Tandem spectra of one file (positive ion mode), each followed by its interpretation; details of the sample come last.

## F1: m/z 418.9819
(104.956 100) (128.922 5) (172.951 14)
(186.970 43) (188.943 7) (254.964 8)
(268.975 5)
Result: Reads as inorganic or metal-containing ion. It comes off at 6.1 min.

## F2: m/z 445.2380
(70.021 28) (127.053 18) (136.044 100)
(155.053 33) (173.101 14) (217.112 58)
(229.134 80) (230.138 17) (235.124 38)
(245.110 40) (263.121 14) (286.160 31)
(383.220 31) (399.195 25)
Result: Reads as magnesium adduct ion (MgC17H38N2O8Na+). It comes off at 3.4 min.

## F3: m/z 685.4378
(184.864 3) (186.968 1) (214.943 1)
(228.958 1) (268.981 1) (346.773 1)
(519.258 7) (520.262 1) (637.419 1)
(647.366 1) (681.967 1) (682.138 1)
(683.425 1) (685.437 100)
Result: Ion formula C42H63NaO4P+; adduct and structure open. This ion alone may not settle the call. It comes off at 7.1 min.

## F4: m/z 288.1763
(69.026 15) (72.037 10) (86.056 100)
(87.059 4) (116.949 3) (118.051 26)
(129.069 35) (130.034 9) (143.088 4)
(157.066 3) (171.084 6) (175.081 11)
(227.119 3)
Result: Low-mass fragments fit 129.069 C10H9+. It comes off at 2.1 min.

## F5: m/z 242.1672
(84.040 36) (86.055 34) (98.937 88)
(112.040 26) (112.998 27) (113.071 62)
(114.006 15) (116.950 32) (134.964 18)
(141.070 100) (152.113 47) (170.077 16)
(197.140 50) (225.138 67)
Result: Low-mass fragments fit 141.070 C11H9+. It comes off at 0.7 min.

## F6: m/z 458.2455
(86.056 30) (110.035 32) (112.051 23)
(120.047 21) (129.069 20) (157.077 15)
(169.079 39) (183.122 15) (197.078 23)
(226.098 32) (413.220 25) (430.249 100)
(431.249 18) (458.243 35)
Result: Neutral losses: CO to 430.249. Low-mass fragments fit 110.035 C4H4N3O+. It comes off at 3.0 min.

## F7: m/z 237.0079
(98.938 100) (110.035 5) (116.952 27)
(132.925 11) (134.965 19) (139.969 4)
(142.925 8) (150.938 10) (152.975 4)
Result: Reads as inorganic or metal-containing ion. It comes off at 1.8 min.

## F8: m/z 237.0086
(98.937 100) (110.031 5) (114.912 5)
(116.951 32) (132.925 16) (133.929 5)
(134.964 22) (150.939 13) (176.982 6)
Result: Reads as inorganic or metal-containing ion. It comes off at 1.9 min.

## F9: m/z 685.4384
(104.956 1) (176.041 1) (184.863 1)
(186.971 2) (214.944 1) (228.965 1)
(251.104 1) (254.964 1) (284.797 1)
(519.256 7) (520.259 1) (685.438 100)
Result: Best ion formula, uncertain: C42H63NaO4P+. This ion alone may not settle the call. It comes off at 7.2 min.

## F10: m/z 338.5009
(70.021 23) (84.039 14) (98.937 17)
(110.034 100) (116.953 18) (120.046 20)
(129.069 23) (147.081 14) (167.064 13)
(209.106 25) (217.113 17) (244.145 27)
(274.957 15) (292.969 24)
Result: Low-mass fragments fit 110.034 C4H4N3O+. It comes off at 3.5 min.

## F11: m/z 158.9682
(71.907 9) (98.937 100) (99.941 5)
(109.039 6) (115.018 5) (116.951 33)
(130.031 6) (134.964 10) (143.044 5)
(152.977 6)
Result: Reads as inorganic or metal-containing ion. It comes off at 1.5 min.

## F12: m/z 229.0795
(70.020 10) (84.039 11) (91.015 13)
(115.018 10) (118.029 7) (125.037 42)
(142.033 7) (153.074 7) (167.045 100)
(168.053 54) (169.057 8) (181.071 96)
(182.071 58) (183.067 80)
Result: Unassigned. It comes off at 2.3 min.

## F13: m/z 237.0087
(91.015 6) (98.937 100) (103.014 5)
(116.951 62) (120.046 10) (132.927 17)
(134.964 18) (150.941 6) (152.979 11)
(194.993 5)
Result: Reads as inorganic or metal-containing ion. It comes off at 1.4 min.

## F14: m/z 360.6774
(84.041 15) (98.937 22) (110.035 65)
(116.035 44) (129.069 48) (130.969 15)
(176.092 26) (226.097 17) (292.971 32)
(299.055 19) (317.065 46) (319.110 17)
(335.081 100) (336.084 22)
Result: Low-mass fragments fit 129.069 C10H9+, 110.035 C4H4N3O+. It comes off at 1.6 min.

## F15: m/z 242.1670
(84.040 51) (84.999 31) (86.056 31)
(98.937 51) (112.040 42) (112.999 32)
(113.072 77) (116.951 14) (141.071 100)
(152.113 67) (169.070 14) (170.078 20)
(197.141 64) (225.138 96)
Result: No confident match or formula. It comes off at 0.6 min.

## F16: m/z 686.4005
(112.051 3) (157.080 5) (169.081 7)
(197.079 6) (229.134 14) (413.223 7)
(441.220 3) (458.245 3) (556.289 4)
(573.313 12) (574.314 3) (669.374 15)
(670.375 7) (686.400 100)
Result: Neutral losses: NH3 to 669.374. It comes off at 3.0 min.

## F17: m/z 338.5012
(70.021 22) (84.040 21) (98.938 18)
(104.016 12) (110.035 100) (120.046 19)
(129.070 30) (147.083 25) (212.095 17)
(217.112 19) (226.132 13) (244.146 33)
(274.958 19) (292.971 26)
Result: Low-mass fragments fit 129.070 C10H9+. It comes off at 3.6 min.

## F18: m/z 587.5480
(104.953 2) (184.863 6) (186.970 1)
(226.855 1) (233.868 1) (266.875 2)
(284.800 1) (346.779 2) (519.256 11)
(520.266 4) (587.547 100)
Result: Reads as inorganic or metal-containing ion. A better scan would help confirm this. It comes off at 7.0 min.

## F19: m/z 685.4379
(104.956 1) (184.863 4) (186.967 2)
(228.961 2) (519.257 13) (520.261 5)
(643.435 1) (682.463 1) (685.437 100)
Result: Best ion formula, uncertain: C42H63NaO4P+. This ion alone may not settle the call. It comes off at 6.6 min.

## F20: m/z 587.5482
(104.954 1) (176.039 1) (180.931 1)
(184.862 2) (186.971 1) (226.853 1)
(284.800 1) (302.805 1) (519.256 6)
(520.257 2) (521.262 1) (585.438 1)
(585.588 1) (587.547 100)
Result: Reads as inorganic or metal-containing ion. A better scan would help confirm this. It comes off at 7.1 min.

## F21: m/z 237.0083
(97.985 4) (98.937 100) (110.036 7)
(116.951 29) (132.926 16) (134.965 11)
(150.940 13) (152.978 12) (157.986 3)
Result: Reads as inorganic or metal-containing ion. It comes off at 2.1 min.

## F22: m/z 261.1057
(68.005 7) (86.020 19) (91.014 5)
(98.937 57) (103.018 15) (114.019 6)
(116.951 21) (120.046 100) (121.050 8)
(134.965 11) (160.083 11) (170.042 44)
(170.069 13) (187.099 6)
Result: Neutral losses: C3H9NO2 to 170.042. It comes off at 2.4 min.

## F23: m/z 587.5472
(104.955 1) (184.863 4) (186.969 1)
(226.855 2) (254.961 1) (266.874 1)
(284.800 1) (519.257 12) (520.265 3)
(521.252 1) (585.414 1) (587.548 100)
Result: Reads as inorganic or metal-containing ion. A better scan would help confirm this. It comes off at 7.0 min.

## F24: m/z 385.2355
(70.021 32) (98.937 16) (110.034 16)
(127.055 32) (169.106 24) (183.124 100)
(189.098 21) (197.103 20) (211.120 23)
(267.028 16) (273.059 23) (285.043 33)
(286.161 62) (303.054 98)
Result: Low-mass fragments fit 127.055 C10H7+, 110.034 C4H4N3O+. It comes off at 2.2 min.

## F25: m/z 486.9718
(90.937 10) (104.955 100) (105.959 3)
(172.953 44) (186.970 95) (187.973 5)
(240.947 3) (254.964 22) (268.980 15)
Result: Reads as inorganic or metal-containing ion. It comes off at 9.4 min.

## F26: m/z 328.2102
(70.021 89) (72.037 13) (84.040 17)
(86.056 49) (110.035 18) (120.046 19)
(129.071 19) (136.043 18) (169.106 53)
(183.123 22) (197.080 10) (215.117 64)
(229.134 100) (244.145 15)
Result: Low-mass fragments fit 129.071 C10H9+. It comes off at 2.5 min.

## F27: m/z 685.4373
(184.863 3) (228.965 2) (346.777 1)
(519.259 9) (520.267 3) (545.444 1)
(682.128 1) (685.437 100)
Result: Best ion formula, uncertain: C42H63NaO4P+. This ion alone may not settle the call. It comes off at 6.6 min.

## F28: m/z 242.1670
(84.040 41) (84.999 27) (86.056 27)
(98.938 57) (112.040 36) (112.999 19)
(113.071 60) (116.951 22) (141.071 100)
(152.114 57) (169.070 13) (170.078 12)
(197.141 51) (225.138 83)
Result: Unknown. It comes off at 0.7 min.

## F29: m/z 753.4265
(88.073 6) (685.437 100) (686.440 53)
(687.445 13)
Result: Candidate ion formulas, none certain: C40H67O9P2+, score 0.09. It comes off at 8.4 min.

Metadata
Sample origin: Paenibacillus
Mass spectrometer: impact HD
Medium: BHI
Time: 96 h
Material: bacterial culture extract
Data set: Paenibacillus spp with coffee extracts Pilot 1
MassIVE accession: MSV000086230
